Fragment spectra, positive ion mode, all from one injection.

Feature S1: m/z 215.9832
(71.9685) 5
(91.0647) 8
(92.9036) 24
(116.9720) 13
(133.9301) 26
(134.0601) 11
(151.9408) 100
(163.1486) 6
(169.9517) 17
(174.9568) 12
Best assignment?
Reads as inorganic or metal-containing ion. (p = 0.80). Retention time: 6.1 min.

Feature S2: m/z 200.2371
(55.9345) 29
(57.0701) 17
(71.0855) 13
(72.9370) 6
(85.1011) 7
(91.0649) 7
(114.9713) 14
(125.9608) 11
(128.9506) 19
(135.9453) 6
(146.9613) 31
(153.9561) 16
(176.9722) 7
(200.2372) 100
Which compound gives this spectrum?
Composition C13H30N+; not identified further. Retention time: 6.1 min.

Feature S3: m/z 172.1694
(57.0700) 7 C4H9+
(58.0653) 41 C3H8N+
(60.0445) 14 C2H6NO+
(70.0652) 4 C4H8N+
(72.0445) 6 C3H6NO+
(73.0476) 3
(89.0709) 6
(101.1073) 16
(109.0650) 4
(116.1071) 24 C6H14NO+
(130.1591) 20 C8H20N+
(148.9769) 10
(172.1693) 100 C10H22NO+ (precursor)
Identity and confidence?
Tentatively N,N-Dibutylacetamide, CCCCN(CCCC)C(C)=O (C10H21NO, [M+H]+). (p = 0.62). Retention time: 6.1 min.
Chance of each structure for C10H21NO [M+H]+: N,N-Dibutylacetamide, CCCCN(CCCC)C(C)=O, p=62%; none of these, p=38%

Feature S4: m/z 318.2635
(57.0701) 11 C4H9+
(58.0653) 3
(60.0445) 3
(71.0856) 4
(73.0283) 94 C3H5O2+
(86.0601) 3
(88.0756) 4 C4H10NO+
(91.0667) 6
(104.0707) 3
(116.0706) 9 C5H10NO2+
(146.0815) 5 C6H12NO3+
(150.0754) 4 C5H12NO4+
(270.2418) 11 C16H32NO2+
(318.2634) 100 C17H36NO4+ (precursor)
Which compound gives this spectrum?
Ion formula probably C17H36NO4+. (p = 0.88). Retention time: 6.2 min.

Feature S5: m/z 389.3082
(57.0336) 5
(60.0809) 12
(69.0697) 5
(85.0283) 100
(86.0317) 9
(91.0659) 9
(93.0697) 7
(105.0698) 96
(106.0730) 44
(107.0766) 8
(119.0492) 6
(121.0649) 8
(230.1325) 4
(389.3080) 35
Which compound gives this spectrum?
Ion formula probably C21H42NO5+. The selected precursor is its M+1 isotope peak. (p = 0.55). Retention time: 6.2 min.

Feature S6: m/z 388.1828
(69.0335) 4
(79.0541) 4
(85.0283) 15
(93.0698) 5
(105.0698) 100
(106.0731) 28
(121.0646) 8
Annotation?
Ion C22H27O6+, likely [M+H]+ of C22H26O6; structure open. The selected precursor is its M+1 isotope peak. (p = 0.77). Retention time: 6.2 min.

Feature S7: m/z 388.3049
(69.0335) 4 C4H5O+
(79.0541) 4
(85.0283) 26 C4H5O2+
(93.0697) 5 C7H9+
(105.0698) 100 C8H9+
(106.0731) 47
(121.0647) 8 C8H9O+
(122.0681) 4
(388.3049) 13 C21H42NO5+ (precursor)
What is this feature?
Composition C21H42NO5+; not identified further. This scan alone may not settle the call. (p = 0.91). Retention time: 6.2 min.

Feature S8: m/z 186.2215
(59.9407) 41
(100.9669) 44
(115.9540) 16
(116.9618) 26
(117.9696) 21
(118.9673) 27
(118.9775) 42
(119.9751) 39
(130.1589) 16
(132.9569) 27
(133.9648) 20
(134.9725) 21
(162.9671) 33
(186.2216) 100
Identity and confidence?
Composition C12H28N+; not identified further. Some main peaks are unassigned, so the spectrum may be mixed. Retention time: 6.3 min.

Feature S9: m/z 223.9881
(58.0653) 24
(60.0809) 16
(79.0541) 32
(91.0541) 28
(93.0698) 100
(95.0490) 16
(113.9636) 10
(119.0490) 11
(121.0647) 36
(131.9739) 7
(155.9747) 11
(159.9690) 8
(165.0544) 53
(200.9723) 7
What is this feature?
Reads as inorganic or metal-containing ion. This scan alone may not settle the call. (p = 0.78). Retention time: 6.3 min.

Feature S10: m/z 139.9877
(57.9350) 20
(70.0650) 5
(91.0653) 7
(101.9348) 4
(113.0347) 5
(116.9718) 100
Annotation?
Reads as inorganic or metal-containing ion. This scan alone may not settle the call. (p = 0.78). Retention time: 6.4 min.

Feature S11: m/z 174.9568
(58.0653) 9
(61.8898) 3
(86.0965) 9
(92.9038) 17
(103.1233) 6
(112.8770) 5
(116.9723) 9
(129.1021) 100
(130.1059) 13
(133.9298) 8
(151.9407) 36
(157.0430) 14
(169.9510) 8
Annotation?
Reads as inorganic or metal-containing ion. This scan alone may not settle the call. (p = 0.78). Retention time: 6.4 min.

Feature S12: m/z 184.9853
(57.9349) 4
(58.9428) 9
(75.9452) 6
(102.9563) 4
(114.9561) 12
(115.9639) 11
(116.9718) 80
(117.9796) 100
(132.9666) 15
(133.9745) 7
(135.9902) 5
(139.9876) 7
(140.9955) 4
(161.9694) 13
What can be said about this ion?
Reads as inorganic or metal-containing ion. (p = 0.80). Retention time: 6.4 min.

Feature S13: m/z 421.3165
(57.0700) 21 C4H9+
(209.1281) 7 C11H17N2O2+
(275.1747) 5 C16H23N2O2+
(292.2011) 5 C16H26N3O2+
(293.1863) 5 C16H25N2O3+
(302.1853) 12
(376.2585) 100 C21H34N3O3+
(394.2695) 3
(421.3152) 7 C23H41N4O3+ (precursor)
What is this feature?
Ion formula probably C23H41N4O3+. (p = 0.67). Retention time: 6.5 min.

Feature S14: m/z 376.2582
(57.0700) 41 C4H9+
(91.0626) 3
(125.0707) 4 C6H9N2O+
(126.0549) 3 C6H8NO2+
(209.1273) 8 C11H17N2O2+
(218.1281) 2
(269.6986) 2
(275.1749) 7 C16H23N2O2+
(292.2010) 6 C16H26N3O2+
(293.1860) 5 C16H25N2O3+
(302.1859) 13 C17H24N3O2+
(376.2586) 100 C21H34N3O3+ (precursor)
What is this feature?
Likely CC(C)(C)C(=O)Nc1cc(NC(=O)C(C)(C)C)cc(NC(=O)C(C)(C)C)c1 (C21H33N3O3, [M+H]+). (p = 0.74). Retention time: 6.5 min.
Chance of each structure for C21H33N3O3 [M+H]+: CC(C)(C)C(=O)Nc1cc(NC(=O)C(C)(C)C)cc(NC(=O)C(C)(C)C)c1, p=74%; none of these, p=26%

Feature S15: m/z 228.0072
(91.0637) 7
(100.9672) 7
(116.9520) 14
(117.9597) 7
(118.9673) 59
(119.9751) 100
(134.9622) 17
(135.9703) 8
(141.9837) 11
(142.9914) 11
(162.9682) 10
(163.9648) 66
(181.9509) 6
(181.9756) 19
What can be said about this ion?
Reads as inorganic or metal-containing ion. (p = 0.80). Retention time: 6.5 min.

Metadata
Organism: Mus musculus
MS platform: Q Exactive
Preparation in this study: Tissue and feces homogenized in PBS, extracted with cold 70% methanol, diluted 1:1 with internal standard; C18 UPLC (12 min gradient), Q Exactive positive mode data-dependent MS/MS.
Material: feces
Extract: 70% methanol
Genotype: Baat knockout
Project: BAAT knockout mouse metabolome
MassIVE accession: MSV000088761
